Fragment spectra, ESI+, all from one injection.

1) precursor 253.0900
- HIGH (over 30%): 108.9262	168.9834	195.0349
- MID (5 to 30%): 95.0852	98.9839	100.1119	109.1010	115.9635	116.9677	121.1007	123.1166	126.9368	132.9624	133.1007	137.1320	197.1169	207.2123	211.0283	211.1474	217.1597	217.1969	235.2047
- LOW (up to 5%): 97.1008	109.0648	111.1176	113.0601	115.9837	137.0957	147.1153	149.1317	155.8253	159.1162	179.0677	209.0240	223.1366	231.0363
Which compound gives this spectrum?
Low-mass fragments fit 133.1007 C10H13+, 123.1166 C9H15+, 121.1007 C9H13+, 109.1010 C8H13+, 95.0852 C7H11+. RT = 1061 s

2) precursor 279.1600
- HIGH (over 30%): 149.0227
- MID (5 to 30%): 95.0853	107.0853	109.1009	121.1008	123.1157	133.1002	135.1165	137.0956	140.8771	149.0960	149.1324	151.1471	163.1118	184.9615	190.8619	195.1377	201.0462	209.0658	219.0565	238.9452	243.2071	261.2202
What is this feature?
Low-mass fragments fit 163.1118 C11H15O+, 151.1471 C11H19+, 149.1324 C11H17+, 149.0960 C10H13O+, 135.1165 C10H15+, 133.1002 C10H13+, 123.1157 C9H15+, 121.1008 C9H13+, 109.1009 C8H13+, 107.0853 C8H11+, 95.0853 C7H11+. Tentative formulas, best first: C13H27O4S+ (score 0.17, explains 73%). RT = 1018 s

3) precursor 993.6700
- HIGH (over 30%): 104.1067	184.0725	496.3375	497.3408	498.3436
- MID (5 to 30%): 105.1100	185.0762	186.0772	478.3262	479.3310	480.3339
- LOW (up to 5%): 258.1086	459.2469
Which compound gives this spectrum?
Best ion formula, uncertain: C48H101N2O14P2+. What was isolated is the M+2 isotope of that ion. Confidence 0.60. RT = 957 s

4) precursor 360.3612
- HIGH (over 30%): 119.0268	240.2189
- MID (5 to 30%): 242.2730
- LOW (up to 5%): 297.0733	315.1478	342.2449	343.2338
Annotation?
The ion is C25H46N+. This scan alone may not settle the call. Some main peaks are unassigned, so the spectrum may be mixed. RT = 1066 s

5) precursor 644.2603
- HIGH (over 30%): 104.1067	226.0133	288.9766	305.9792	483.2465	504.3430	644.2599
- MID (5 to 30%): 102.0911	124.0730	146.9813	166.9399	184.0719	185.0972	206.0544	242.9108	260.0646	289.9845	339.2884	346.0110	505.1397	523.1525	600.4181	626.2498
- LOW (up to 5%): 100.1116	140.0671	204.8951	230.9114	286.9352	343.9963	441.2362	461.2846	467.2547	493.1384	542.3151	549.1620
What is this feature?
Neutral losses: H2O to 626.2498. Low-mass fragments fit 104.1067 C5H14NO+, 102.0911 C5H12NO+. Often a marker: 104.1067 (choline); isomers are possible. RT = 1025 s

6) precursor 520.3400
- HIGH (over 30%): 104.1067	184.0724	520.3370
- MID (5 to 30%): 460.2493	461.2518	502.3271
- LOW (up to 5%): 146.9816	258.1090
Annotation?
Probably LPC 18:2, C26H50NO7P, as [M+H]+. Confidence 0.80. RT = 940 s.
Fragment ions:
- 520.3370 C26H51NO7P+ (precursor)
- 502.3271 C26H49NO6P+
- 184.0724 C5H15NO4P+
- 104.1067 C5H14NO+

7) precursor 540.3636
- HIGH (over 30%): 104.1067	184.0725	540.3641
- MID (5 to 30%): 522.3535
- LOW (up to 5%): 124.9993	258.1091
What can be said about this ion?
Likely formula C26H54NO8P ([M+H]+, ion C26H55NO8P+). Class: Glycerophospholipids. Confidence 0.91. RT = 1036 s.
Fragment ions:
- 540.3641 C26H55NO8P+ (precursor)
- 522.3535 C26H53NO7P+
- 184.0725 C5H15NO4P+
- 104.1067 C5H14NO+

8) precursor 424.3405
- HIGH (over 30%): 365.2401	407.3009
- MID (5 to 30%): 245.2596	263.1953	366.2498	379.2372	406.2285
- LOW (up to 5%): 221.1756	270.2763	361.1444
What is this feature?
Best ion formula, uncertain: C25H46NO4+. Another ion of the same compound would help confirm this. Some main peaks are unassigned, so the spectrum may be mixed. RT = 987 s

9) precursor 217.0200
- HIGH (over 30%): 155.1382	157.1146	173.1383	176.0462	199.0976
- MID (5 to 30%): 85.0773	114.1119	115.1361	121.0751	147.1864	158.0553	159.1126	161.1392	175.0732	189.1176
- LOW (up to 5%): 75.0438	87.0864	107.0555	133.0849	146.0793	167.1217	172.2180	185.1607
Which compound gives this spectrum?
No confident match or formula. RT = 1021 s

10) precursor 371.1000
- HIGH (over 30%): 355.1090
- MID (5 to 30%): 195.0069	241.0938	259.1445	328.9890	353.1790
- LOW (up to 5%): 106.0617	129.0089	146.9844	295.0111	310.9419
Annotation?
Reads as siloxane background ion. This scan alone may not settle the call. Confidence 0.93. RT = 1068 s

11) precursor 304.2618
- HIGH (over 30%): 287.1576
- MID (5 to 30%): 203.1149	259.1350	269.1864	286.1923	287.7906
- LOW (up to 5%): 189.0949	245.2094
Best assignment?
The ion is C20H34NO+. This scan alone may not settle the call. Some main peaks are unassigned, so the spectrum may be mixed. RT = 1085 s

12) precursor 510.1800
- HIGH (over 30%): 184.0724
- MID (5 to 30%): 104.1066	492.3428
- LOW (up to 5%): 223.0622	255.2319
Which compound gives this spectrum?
Low-mass fragments fit 104.1066 C5H14NO+. Often a marker: 104.1066 (choline); isomers are possible. Tentative formulas, best first: C20H32NO14+ (score 0.75, explains 74%). RT = 1057 s

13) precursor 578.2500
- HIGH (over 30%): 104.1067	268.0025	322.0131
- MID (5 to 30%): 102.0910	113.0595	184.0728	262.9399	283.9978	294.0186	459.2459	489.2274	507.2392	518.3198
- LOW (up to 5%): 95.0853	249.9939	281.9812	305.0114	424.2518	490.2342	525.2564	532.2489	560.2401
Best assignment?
Low-mass fragments fit 113.0595 C6H9O2+, 104.1067 C5H14NO+, 102.0910 C5H12NO+. Often a marker: 104.1067 (choline); isomers are possible. RT = 954 s

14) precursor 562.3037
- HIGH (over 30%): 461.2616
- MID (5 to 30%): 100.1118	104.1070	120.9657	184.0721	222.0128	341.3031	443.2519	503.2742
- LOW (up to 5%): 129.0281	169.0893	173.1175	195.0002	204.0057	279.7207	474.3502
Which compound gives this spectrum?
Low-mass fragments fit 104.1070 C5H14NO+, 100.1118 C6H14N+. RT = 1077 s

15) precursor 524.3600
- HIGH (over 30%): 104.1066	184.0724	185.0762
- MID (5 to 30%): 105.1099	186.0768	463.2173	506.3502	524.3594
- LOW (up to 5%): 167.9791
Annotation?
Best ion formula, uncertain: C26H53NO7P+. What was isolated is the M+2 isotope of that ion. Confidence 0.74. RT = 1023 s

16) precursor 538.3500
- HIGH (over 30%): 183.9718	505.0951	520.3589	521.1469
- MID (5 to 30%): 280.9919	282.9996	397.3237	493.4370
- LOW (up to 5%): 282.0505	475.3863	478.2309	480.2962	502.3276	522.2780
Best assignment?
The ion is C26H53NO8P+. This scan alone may not settle the call. Some main peaks are unassigned, so the spectrum may be mixed. RT = 1018 s

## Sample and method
Species: Mus musculus
Acquired on: LTQ Orbitrap Velos
Method: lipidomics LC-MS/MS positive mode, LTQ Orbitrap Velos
Material: lung
Time: 1 days
Data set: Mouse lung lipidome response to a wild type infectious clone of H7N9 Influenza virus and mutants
